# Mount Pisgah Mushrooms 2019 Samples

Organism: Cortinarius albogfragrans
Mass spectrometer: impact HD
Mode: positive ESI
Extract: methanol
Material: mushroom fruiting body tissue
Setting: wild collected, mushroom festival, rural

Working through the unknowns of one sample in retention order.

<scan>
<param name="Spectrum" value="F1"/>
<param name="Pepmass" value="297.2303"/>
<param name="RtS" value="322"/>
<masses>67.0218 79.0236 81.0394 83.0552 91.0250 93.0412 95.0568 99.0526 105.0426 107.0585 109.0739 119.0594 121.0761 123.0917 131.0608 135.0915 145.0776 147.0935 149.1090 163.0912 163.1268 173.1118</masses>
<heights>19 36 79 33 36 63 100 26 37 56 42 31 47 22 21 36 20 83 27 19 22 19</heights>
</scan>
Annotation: By mass alone: 135.0915 C8H11N2+, 123.0917 C7H11N2+, 121.0761 C7H9N2+. No confident formula. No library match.

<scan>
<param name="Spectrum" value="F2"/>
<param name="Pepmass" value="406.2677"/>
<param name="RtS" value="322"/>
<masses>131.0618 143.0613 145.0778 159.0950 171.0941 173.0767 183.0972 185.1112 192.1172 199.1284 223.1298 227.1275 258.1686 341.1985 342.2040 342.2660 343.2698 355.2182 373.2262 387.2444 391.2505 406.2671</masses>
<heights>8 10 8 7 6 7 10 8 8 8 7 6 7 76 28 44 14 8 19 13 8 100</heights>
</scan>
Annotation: No confident formula. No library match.

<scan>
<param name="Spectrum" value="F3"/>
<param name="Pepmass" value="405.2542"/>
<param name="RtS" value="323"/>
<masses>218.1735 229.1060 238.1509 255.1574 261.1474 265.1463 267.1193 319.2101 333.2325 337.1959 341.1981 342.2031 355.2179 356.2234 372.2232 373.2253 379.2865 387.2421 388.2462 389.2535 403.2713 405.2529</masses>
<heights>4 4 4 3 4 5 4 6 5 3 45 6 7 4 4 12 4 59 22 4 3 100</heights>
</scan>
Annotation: Best ion formula, uncertain: C26H33N2O2+.

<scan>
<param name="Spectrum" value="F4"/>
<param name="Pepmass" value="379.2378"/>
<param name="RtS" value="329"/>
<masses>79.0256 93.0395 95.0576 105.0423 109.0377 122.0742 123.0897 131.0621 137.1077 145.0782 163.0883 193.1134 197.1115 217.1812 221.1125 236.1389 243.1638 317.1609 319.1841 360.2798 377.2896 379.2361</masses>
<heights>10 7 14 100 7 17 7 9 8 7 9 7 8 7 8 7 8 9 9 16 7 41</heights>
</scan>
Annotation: By mass alone: 137.1077 C8H13N2+. No confident formula. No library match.

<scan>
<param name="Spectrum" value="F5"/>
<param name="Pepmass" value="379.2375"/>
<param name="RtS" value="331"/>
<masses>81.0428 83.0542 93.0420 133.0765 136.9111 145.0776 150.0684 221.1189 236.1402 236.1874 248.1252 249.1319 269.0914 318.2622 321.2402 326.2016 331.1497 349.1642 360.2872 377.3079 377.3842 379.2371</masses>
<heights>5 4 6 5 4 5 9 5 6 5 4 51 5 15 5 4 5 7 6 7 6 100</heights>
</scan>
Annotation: By mass alone: 133.0765 C8H9N2+. No confident formula. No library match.

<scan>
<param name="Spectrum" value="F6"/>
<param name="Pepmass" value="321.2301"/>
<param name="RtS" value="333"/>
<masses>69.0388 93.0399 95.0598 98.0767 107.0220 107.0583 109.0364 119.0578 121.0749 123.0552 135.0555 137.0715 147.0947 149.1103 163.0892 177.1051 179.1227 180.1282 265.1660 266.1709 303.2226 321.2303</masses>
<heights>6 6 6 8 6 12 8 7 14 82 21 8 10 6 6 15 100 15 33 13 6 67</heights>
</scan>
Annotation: Losses from the precursor: C4H8 to 265.1660. By mass alone: 95.0598 C5H7N2+. No confident formula. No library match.

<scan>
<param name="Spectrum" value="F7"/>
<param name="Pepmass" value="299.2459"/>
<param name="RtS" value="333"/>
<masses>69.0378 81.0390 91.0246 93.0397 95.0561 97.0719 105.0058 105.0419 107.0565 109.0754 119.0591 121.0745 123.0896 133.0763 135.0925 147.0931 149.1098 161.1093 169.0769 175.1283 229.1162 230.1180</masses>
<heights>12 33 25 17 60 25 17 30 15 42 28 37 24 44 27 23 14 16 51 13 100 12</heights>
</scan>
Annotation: By mass alone: 109.0754 C6H9N2+. No confident formula. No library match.

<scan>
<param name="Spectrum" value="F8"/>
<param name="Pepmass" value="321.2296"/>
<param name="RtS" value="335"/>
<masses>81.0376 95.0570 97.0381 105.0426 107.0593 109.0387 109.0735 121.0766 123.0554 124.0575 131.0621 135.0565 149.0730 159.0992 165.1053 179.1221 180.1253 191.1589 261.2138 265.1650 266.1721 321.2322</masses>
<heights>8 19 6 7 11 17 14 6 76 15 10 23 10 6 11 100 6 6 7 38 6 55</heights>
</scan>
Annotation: By mass alone: 123.0554 C6H7N2O+, 109.0387 C5H5N2O+. No confident formula. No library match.

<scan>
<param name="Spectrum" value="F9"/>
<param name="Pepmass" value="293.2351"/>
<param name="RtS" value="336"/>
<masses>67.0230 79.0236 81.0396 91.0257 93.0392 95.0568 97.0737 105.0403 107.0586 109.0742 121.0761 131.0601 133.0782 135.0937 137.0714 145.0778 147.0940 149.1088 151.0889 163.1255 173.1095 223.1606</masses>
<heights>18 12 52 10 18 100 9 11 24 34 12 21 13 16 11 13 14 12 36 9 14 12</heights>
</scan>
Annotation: By mass alone: 137.0714 C7H9N2O+, 121.0761 C7H9N2+. No confident formula. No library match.

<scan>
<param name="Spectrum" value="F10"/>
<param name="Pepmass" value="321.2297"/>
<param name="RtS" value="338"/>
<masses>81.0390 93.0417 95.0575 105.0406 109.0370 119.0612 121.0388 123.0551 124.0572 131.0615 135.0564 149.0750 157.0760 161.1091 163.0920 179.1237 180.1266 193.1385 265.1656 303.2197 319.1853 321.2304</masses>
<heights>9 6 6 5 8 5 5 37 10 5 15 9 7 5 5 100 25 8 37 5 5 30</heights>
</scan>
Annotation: Losses from the precursor: C4H8 to 265.1656. By mass alone: 157.0760 C10H9N2+. No confident formula. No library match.

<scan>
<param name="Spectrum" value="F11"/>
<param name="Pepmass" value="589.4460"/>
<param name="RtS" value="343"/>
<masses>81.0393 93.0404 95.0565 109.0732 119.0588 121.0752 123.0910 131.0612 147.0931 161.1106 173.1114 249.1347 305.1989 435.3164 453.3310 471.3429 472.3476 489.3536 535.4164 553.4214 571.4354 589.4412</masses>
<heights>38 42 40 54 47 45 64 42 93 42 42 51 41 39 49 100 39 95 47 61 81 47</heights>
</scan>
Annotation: Losses from the precursor: H2O to 571.4354, 2 H2O to 553.4214. By mass alone: 123.0910 C7H11N2+, 121.0752 C7H9N2+. No confident formula. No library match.

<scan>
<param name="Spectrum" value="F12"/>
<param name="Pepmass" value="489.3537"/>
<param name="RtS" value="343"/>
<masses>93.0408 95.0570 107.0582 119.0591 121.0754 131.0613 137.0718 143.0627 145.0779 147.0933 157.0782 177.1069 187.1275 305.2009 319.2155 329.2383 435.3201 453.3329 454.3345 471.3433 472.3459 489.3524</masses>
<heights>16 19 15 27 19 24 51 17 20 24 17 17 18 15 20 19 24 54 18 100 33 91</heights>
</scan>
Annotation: Losses from the precursor: H2O to 471.3433, 2 H2O to 453.3329, 3 H2O to 435.3201. By mass alone: 121.0754 C7H9N2+. No confident formula. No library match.

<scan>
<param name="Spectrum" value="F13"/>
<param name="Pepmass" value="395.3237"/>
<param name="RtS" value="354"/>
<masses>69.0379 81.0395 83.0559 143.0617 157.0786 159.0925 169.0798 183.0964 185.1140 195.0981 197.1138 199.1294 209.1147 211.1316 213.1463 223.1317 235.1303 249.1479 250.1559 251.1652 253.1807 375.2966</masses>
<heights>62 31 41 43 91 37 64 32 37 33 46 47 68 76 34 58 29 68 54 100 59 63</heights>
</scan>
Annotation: No confident formula. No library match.

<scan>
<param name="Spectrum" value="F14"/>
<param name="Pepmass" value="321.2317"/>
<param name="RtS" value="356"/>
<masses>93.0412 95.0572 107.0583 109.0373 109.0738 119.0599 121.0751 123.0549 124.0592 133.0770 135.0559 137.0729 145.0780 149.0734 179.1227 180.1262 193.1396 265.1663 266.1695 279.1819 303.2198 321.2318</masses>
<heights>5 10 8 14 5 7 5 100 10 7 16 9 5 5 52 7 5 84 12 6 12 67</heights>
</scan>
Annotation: Losses from the precursor: H2O to 303.2198. By mass alone: 119.0599 C7H7N2+. No confident formula. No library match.

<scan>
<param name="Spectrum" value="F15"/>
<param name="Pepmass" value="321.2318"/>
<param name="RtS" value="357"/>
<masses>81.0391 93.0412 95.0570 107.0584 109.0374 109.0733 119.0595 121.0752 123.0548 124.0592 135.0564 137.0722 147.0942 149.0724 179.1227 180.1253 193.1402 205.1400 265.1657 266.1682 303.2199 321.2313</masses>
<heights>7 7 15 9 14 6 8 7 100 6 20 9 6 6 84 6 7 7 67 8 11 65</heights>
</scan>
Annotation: Losses from the precursor: H2O to 303.2199. By mass alone: 121.0752 C7H9N2+, 119.0595 C7H7N2+. No confident formula. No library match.

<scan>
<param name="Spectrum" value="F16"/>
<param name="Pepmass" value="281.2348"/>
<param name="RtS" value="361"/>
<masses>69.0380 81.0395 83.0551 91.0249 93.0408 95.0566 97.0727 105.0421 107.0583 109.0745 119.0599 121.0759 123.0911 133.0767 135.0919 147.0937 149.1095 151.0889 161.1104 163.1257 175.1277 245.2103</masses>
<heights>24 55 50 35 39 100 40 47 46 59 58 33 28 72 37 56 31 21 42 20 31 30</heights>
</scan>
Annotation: By mass alone: 135.0919 C8H11N2+, 123.0911 C7H11N2+, 121.0759 C7H9N2+. No confident formula. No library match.

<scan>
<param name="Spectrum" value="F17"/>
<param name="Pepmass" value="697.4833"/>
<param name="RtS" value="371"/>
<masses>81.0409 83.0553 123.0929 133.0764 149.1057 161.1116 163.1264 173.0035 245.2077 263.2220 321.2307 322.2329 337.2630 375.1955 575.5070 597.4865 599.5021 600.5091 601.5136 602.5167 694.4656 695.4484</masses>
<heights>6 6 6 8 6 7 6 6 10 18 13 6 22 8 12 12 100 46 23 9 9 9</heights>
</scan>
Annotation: C39H70O8P+; most likely C39H69O8P as [M+H]+. No structure assigned.
Peaks:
  600.5091 C39H68O4+•
  599.5021 C39H67O4+ loss of H3PO4
  597.4865 C39H65O4+ loss of H5O4P
  375.1955 C25H27O3+
  263.2220 C14H31O4+

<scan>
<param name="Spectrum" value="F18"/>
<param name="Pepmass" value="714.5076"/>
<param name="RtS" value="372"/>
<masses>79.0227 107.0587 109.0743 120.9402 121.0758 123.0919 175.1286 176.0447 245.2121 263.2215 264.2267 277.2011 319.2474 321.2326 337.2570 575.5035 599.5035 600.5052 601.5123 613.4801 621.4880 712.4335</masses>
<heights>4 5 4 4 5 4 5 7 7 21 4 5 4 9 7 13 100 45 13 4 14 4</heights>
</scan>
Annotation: Best ion formula, uncertain: C39H73NO8P+.
Peaks:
  575.5035 C37H67O4+
  319.2474 C17H35O5+
  277.2011 C14H29O5+
  263.2215 C14H31O4+
  245.2121 C14H29O3+

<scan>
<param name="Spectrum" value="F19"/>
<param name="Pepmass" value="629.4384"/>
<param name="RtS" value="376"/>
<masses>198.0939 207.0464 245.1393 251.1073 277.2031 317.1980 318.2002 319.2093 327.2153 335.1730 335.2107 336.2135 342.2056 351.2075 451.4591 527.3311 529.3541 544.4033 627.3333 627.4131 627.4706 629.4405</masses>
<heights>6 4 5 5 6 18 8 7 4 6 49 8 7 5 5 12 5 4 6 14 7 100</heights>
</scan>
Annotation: No confident formula. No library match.

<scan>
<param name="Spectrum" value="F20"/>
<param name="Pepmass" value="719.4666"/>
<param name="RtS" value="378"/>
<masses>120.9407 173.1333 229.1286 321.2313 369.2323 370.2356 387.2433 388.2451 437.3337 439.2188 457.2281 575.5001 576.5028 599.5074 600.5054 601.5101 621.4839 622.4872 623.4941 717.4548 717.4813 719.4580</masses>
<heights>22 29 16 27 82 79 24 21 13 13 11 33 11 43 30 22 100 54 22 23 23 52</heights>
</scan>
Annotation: Best ion formula, uncertain: C39H69NaO8P+. This scan alone may not settle the call.

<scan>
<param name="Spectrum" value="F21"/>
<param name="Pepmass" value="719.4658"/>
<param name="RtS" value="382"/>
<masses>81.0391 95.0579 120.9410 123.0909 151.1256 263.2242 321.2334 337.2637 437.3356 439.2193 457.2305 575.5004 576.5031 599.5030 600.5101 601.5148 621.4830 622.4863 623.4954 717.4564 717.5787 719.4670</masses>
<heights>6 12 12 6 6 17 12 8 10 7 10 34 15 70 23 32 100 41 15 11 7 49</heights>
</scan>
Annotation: Best ion formula, uncertain: C39H69NaO8P+.
Peaks:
  719.4670 C39H69NaO8P+ precursor
  621.4830 C39H66NaO4+ loss of H3PO4
  599.5030 C37H68NaO4+
  457.2305 C21H39NaO7P+

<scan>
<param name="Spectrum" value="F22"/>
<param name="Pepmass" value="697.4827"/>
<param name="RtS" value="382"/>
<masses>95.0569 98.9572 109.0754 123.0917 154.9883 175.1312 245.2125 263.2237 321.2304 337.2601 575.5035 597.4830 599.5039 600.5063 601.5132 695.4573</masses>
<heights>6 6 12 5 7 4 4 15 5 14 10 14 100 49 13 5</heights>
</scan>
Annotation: C39H70O8P+; most likely C39H69O8P as [M+H]+. No structure assigned.
